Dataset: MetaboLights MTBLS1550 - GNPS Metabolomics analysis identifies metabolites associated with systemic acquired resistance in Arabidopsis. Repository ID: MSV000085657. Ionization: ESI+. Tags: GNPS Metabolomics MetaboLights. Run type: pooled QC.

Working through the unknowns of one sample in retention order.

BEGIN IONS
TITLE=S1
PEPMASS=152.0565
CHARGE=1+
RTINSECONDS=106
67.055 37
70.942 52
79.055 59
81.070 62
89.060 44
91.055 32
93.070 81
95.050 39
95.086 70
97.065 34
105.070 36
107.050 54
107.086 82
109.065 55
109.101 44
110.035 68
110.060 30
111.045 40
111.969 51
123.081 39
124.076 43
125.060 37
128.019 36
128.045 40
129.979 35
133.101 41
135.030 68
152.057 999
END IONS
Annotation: Best ion formula, uncertain: C5H6N5O+.

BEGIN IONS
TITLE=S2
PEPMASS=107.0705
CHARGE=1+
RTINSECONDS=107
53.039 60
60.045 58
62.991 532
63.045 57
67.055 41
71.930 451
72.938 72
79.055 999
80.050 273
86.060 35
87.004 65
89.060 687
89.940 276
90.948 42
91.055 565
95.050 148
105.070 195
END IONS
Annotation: Ion formula C4H11O3+; adduct and structure open. Much of the strong signal is not assigned to this ion.

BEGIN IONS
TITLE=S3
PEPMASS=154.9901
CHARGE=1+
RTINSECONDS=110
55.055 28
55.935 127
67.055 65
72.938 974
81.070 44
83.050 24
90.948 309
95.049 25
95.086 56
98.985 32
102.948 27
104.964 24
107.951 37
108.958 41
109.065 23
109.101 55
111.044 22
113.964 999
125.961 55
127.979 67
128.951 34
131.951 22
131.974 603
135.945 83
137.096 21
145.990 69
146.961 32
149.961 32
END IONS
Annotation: Likely inorganic or metal-containing ion.

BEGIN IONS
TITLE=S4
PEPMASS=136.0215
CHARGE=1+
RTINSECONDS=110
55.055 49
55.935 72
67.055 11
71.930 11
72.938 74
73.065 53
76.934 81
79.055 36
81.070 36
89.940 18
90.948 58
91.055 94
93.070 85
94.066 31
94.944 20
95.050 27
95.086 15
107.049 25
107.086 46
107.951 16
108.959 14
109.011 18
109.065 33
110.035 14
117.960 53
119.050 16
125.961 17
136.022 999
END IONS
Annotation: Likely inorganic or metal-containing ion. This scan alone may not settle the call.

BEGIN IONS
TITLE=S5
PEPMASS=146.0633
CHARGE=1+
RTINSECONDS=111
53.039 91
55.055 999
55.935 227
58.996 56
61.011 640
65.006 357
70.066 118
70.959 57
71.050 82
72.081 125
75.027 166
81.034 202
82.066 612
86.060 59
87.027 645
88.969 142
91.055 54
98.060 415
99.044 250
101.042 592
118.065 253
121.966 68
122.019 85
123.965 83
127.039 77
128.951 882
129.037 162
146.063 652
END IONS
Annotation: [M+H]+ of C6H11NOS; a weak lead is 5-methylsulfinylpentyl nitrile, C[S+]([O-])CCCCC#N or something close to it.
Structure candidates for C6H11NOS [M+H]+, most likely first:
  5-methylsulfinylpentyl nitrile, C[S+]([O-])CCCCC#N (0.24)
  CSCCCCC#[N+][O-] (in silico) (0.03)
  not listed (0.73)
Assigned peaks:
  53.039 C4H5+ (C2H7NOS lost)
  55.055 C4H7+ (C2H5NOS lost)
  58.996 C2H3S+ (C4H9NO lost)
  61.011 C2H5S+ (C4H7NO lost)
  65.006 CH5OS+ (C5H7N lost)
  70.066 C4H8N+ (C2H4OS lost)
  71.050 C4H7O+ (C2H5NS lost)
  72.081 C4H10N+ (C2H2OS lost)
  75.027 C3H7S+ (C3H5NO lost)
  81.034 C5H5O+ (CH7NS lost)
  82.066 C5H8N+ (CH4OS lost)
  86.060 C4H8NO+ (C2H4S lost)
  87.027 C4H7S+ (C2H5NO lost)
  98.060 C5H8NO+ (CH4S lost)
  101.042 C5H9S+ (CH3NO lost)
  129.037 C6H9OS+ (NH3 lost)
  146.063 C6H12NOS+ (precursor)

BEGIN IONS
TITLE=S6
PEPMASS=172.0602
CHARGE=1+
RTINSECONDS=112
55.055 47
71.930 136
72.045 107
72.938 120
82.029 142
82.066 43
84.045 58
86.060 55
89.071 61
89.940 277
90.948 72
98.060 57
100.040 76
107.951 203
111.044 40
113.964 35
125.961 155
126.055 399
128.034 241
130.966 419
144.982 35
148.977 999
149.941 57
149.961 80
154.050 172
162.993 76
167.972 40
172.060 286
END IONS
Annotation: Best ion formula, uncertain: C7H10NO4+. Much of the strong signal is not assigned to this ion.

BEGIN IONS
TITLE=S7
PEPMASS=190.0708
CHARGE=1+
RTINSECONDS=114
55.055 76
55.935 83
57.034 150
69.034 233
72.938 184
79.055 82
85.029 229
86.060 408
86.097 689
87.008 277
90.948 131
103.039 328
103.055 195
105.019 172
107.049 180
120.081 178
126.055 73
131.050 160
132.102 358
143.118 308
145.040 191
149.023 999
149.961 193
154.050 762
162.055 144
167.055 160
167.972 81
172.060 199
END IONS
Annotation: Ion C7H12NO5+, likely [M+H]+ of C7H11NO5; structure open.
Assigned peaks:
  55.055 C4H7+
  57.034 C3H5O+
  69.034 C4H5O+
  79.055 C6H7+
  85.029 C4H5O2+
  86.060 C4H8NO+
  87.008 C3H3O3+
  103.039 C4H7O3+ (C3H5NO2 lost)
  105.019 C3H5O4+ (C4H7NO lost)
  126.055 C6H8NO2+ (CH2O2 + H2O lost)
  154.050 C7H8NO3+ (2 H2O lost)
  172.060 C7H10NO4+ (H2O lost)

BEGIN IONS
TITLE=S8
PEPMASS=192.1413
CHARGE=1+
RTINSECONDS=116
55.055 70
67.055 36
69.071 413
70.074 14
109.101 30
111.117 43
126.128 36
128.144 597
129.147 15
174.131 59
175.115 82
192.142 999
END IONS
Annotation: [M+H]+ of C9H21NOS; a weak lead is 8-aminooctyl-methyl-oxidosulfanium, C[S+]([O-])CCCCCCCCN or something close to it.
Structure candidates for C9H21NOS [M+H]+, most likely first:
  8-aminooctyl-methyl-oxidosulfanium, C[S+]([O-])CCCCCCCCN (0.45)
  not listed (0.55)
Assigned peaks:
  55.055 C4H7+
  67.055 C5H7+
  69.071 C5H9+
  109.101 C8H13+ (CH9NOS lost)
  111.117 C8H15+ (CH7NOS lost)
  126.128 C8H16N+ (CH6OS lost)
  128.144 C8H18N+ (CH4OS lost)
  174.131 C9H20NS+ (H2O lost)
  175.115 C9H19OS+ (NH3 lost)
  192.142 C9H22NOS+ (precursor)

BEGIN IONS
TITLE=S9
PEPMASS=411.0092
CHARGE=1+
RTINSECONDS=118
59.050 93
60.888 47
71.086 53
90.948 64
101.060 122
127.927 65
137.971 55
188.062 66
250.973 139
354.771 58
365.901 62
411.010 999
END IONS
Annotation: Likely inorganic or metal-containing ion.

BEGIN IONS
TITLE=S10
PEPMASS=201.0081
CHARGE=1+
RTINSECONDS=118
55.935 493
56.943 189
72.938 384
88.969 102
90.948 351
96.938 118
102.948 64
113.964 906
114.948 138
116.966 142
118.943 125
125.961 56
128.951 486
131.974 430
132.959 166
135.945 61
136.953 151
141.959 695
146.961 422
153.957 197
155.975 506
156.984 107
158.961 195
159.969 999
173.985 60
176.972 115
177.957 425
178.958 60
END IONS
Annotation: Likely inorganic or metal-containing ion.

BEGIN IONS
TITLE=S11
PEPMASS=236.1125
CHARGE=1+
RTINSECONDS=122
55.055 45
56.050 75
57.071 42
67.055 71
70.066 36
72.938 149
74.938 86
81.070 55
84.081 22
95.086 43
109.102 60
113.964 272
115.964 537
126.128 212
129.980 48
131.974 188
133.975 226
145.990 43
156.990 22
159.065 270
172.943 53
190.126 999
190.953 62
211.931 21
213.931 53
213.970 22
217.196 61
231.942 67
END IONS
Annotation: Ion formula C9H18NO6+; adduct and structure open. This scan alone may not settle the call. Much of the strong signal is not assigned to this ion.

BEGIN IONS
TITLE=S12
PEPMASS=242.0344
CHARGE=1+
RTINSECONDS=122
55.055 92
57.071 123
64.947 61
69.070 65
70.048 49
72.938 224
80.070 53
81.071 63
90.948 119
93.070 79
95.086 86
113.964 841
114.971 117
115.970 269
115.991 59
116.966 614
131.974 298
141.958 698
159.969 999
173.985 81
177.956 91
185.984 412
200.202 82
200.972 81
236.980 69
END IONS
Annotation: Likely inorganic or metal-containing ion.

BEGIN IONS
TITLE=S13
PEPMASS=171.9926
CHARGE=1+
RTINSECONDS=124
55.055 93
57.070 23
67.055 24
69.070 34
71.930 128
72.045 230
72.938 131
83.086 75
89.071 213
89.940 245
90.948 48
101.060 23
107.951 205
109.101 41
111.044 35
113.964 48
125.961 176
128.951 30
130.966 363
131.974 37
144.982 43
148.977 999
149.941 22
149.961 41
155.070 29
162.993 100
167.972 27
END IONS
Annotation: Likely inorganic or metal-containing ion.

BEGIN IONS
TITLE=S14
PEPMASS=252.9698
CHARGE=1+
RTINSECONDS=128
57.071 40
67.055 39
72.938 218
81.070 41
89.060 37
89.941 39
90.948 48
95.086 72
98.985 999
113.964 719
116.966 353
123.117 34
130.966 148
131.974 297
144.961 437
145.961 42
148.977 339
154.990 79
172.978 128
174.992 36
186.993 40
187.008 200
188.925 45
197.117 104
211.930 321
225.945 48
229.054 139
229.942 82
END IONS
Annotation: Likely inorganic or metal-containing ion.

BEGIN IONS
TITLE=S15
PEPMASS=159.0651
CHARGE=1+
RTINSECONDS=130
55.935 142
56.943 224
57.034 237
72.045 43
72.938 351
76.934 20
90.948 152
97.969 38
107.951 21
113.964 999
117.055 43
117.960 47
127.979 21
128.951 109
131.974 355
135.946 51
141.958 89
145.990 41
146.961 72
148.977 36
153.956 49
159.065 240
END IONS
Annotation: Ion formula C7H11O4+; adduct and structure open. Possibly formed in the source. Much of the strong signal is not assigned to this ion.

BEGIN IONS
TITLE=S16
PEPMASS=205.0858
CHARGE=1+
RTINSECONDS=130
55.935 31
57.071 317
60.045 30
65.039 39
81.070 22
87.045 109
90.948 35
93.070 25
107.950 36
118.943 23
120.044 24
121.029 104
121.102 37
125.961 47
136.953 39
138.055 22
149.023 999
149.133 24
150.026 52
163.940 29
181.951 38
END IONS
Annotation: Likely Monobutyl phthalate, CCCCOC(=O)c1ccccc1C(=O)O or a close isomer (C12H14O4, [M+H-H2O]+).
Structure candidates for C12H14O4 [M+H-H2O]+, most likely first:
  Monobutyl phthalate, CCCCOC(=O)c1ccccc1C(=O)O (0.33)
  not listed (0.67)
Assigned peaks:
  57.071 C4H9+
  87.045 C4H7O2+
  121.029 C7H5O2+ (C5H8O lost)
  149.023 C8H5O3+ (C4H8 lost)

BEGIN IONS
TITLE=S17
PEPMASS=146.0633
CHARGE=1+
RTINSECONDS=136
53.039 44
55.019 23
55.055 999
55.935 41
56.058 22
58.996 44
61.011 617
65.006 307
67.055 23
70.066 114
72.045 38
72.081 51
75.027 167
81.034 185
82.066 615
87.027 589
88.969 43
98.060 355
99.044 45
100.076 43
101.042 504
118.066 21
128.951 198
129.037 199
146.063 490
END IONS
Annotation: [M+H]+ of C6H11NOS; best candidate, uncertain: 5-methylsulfinylpentyl nitrile, C[S+]([O-])CCCCC#N.
Structure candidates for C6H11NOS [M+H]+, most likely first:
  5-methylsulfinylpentyl nitrile, C[S+]([O-])CCCCC#N (0.66)
  not listed (0.34)
Assigned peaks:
  53.039 C4H5+ (C2H7NOS lost)
  55.055 C4H7+ (C2H5NOS lost)
  58.996 C2H3S+ (C4H9NO lost)
  61.011 C2H5S+ (C4H7NO lost)
  65.006 CH5OS+ (C5H7N lost)
  70.066 C4H8N+ (C2H4OS lost)
  72.081 C4H10N+ (C2H2OS lost)
  75.027 C3H7S+ (C3H5NO lost)
  81.034 C5H5O+ (CH7NS lost)
  82.066 C5H8N+ (CH4OS lost)
  87.027 C4H7S+ (C2H5NO lost)
  98.060 C5H8NO+ (CH4S lost)
  100.076 C5H10NO+ (CH2S lost)
  101.042 C5H9S+ (CH3NO lost)
  129.037 C6H9OS+ (NH3 lost)
  146.063 C6H12NOS+ (precursor)

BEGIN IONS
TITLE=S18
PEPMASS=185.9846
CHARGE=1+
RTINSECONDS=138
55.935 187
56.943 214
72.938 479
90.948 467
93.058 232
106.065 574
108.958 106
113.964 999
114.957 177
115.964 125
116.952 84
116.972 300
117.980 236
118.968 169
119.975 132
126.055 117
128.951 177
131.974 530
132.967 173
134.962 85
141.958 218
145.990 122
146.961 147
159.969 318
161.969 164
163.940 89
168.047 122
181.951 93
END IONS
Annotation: Likely inorganic or metal-containing ion.

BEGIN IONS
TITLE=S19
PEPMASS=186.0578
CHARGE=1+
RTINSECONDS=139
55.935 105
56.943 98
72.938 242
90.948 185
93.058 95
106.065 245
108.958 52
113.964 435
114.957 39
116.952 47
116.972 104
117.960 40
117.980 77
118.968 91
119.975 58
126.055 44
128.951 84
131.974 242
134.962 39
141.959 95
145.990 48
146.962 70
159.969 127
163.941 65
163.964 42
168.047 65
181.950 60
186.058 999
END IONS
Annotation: Best ion formula, uncertain: C8H12NO2S+. The call may need more than this one scan.
